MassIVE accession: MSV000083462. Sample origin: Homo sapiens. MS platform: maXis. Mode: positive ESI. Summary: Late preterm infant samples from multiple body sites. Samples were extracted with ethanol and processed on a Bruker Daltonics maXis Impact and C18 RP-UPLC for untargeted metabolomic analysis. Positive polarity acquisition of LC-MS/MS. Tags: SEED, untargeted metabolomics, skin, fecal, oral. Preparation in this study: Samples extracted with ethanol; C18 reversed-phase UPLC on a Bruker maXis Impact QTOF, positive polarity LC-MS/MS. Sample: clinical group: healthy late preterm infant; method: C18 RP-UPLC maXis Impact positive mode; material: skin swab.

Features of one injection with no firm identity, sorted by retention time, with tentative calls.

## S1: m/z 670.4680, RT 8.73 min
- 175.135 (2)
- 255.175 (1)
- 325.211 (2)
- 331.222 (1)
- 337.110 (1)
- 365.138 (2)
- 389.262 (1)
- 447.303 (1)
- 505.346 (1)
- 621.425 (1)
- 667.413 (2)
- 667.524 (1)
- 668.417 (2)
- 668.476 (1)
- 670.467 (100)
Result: Ion formula probably C38H65NNaO7+. This ion alone may not settle the call. (p = 0.62).
Annotated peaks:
  670.467 = precursor
  505.346 = C28H50NaO6+
  331.222 = C19H32NaO3+

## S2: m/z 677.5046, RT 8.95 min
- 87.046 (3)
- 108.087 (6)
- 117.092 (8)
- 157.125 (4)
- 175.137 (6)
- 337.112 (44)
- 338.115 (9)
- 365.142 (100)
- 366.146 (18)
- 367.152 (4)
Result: Ion formula probably C37H70N2NaO7+. This scan alone may not settle the call.

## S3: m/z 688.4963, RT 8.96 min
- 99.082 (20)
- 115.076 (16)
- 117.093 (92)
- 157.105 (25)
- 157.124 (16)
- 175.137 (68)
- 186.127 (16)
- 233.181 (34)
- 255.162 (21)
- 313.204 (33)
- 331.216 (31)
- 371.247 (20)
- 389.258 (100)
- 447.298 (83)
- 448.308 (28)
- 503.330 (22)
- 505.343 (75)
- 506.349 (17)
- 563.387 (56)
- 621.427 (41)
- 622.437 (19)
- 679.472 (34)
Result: Fragments with one fitting formula: 157.124 C9H17O2+, 117.093 C6H13O2+. Candidate ion formulas, none certain: C37H70NO10+ (87% of fragment height).

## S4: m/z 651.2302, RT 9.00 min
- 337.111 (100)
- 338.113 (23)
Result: Candidate ion formulas, none certain: C31H39O15+ (86% of fragment height).

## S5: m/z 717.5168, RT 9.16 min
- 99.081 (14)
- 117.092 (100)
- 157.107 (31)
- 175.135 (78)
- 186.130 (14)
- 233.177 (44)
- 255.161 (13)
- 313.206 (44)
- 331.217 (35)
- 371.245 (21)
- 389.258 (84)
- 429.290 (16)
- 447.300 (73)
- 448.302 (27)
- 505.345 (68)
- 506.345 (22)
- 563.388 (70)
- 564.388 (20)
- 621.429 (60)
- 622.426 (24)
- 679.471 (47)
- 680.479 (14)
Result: Unknown.

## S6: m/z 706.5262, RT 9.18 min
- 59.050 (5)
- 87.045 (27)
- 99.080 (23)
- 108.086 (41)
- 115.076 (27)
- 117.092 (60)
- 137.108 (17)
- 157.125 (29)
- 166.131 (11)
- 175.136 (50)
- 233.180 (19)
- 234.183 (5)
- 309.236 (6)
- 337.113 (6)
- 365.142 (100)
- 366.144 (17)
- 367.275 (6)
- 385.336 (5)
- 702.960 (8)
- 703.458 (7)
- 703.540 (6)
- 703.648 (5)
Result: Ion formula probably C41H73NO6P+. This ion alone may not settle the call. (p = 0.62).
Annotated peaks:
  117.092 = C6H13O2+
  115.076 = C6H11O2+
  99.080 = C6H11O+
  87.045 = C4H7O2+
  59.050 = C3H7O+

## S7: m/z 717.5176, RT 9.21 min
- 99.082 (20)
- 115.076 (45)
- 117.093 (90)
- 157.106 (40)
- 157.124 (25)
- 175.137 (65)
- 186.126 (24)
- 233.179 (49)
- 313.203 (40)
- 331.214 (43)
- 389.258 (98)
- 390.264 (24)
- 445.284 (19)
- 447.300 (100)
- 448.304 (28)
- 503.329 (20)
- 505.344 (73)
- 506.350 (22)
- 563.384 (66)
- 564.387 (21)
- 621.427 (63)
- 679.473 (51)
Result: Fragments with one fitting formula: 117.093 C6H13O2+. Candidate ion formulas, none certain: C40H69N4O7+ (95% of fragment height).

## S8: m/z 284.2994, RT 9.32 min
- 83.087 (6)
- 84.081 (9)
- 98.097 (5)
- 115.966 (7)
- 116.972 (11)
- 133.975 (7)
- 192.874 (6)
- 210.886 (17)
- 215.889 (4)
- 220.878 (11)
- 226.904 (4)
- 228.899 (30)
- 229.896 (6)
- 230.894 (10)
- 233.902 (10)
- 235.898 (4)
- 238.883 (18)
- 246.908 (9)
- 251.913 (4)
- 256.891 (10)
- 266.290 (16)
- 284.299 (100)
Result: Likely inorganic or metal-containing ion. This scan alone may not settle the call. (p = 0.76)
